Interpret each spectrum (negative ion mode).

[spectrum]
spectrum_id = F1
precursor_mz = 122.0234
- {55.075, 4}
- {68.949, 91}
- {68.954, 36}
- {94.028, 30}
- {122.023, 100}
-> Reads as inorganic or metal-containing ion. Confidence 0.80. It comes off at 18.2 min. CE 21.5.

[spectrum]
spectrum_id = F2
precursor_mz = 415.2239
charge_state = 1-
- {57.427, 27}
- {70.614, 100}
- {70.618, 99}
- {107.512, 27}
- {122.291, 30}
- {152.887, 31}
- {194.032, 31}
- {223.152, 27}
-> Best ion formula, uncertain: C23H31N2O5-. This ion alone may not settle the call. Some main peaks are unassigned, so the spectrum may be mixed. It comes off at 18.3 min. CE 21.5.

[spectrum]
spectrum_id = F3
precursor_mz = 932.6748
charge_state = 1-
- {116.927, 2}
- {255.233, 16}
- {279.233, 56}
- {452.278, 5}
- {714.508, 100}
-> Best ion formula, uncertain: C54H95NO9P-. Confidence 0.60. It comes off at 18.3 min. CE 21.5.
Peak formulas, by exact mass: m/z 255.233 C16H31O2-; m/z 279.233 C18H31O2-; m/z 452.278 C21H43NO7P-; m/z 714.508 C39H73NO8P-

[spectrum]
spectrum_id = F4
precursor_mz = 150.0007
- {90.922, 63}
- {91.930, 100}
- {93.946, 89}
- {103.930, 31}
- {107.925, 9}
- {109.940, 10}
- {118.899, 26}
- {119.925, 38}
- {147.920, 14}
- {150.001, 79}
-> Reads as inorganic or metal-containing ion. Confidence 0.80. The spectrum may be mixed. It comes off at 18.2 min. CE 21.5.

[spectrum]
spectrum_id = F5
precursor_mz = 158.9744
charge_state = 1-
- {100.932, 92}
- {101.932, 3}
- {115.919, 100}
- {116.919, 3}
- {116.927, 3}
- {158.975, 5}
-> Reads as inorganic or metal-containing ion. Confidence 0.80. It comes off at 18.2 min. CE 21.5.

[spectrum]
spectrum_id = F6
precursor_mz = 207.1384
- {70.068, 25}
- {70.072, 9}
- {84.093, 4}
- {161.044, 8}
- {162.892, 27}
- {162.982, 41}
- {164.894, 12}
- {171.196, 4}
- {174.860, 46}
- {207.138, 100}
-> Reads as inorganic or metal-containing ion. Confidence 0.80. The spectrum may be mixed. It comes off at 18.2 min. CE 21.5.

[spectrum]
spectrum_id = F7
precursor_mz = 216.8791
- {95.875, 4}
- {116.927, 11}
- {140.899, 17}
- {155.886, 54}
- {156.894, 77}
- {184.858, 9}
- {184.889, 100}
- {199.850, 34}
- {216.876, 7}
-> Reads as inorganic or metal-containing ion. Confidence 0.80. It comes off at 18.2 min. CE 21.5.

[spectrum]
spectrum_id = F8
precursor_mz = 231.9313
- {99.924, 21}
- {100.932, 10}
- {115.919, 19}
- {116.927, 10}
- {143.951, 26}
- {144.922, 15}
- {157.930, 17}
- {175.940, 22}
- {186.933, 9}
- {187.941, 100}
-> Reads as inorganic or metal-containing ion. Confidence 0.80. It comes off at 18.3 min. CE 21.5.

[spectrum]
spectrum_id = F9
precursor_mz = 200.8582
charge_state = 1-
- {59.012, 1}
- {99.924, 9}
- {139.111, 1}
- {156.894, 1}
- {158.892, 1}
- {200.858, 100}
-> Reads as inorganic or metal-containing ion. A better scan would help confirm this. Confidence 0.78. It comes off at 18.2 min. CE 21.5.

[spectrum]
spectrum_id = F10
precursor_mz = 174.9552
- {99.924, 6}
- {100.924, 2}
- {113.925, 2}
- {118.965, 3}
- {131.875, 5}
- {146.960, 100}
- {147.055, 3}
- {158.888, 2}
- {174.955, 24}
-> Reads as inorganic or metal-containing ion. Confidence 0.80. It comes off at 18.2 min. CE 21.5.

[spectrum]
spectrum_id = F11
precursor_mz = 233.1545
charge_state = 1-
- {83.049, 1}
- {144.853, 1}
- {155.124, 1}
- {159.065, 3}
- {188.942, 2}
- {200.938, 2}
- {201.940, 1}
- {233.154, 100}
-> Reads as inorganic or metal-containing ion. A better scan would help confirm this. Confidence 0.78. It comes off at 18.3 min. CE 21.5.

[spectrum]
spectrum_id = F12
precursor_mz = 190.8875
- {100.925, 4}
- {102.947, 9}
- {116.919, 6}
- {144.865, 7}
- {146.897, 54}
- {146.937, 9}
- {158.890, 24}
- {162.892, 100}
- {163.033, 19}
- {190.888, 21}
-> Reads as inorganic or metal-containing ion. Confidence 0.80. It comes off at 18.2 min. CE 21.5.

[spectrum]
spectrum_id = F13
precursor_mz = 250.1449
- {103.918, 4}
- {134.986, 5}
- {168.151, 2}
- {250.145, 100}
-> Reads as inorganic or metal-containing ion. A better scan would help confirm this. Confidence 0.78. It comes off at 18.2 min. CE 21.5.

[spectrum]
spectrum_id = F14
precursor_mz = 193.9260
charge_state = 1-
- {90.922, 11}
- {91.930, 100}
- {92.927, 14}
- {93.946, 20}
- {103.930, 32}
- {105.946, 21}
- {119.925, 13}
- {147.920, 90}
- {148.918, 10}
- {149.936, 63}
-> Reads as inorganic or metal-containing ion. Confidence 0.80. It comes off at 18.2 min. CE 21.5.

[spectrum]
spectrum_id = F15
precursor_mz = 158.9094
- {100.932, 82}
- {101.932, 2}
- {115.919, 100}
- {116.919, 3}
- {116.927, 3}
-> Reads as inorganic or metal-containing ion. Confidence 0.80. The spectrum may be mixed. It comes off at 18.2 min. CE 21.5.

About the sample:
Organism or sample type: Solanum lycopersicum
MS platform: Thermo Q Exactive Plus Orbitrap
Material: roots
Strain: Moneymaker
Method: C30 reversed phase, negative mode
Treatment: hypoxia (48 h waterlogging)
Extract: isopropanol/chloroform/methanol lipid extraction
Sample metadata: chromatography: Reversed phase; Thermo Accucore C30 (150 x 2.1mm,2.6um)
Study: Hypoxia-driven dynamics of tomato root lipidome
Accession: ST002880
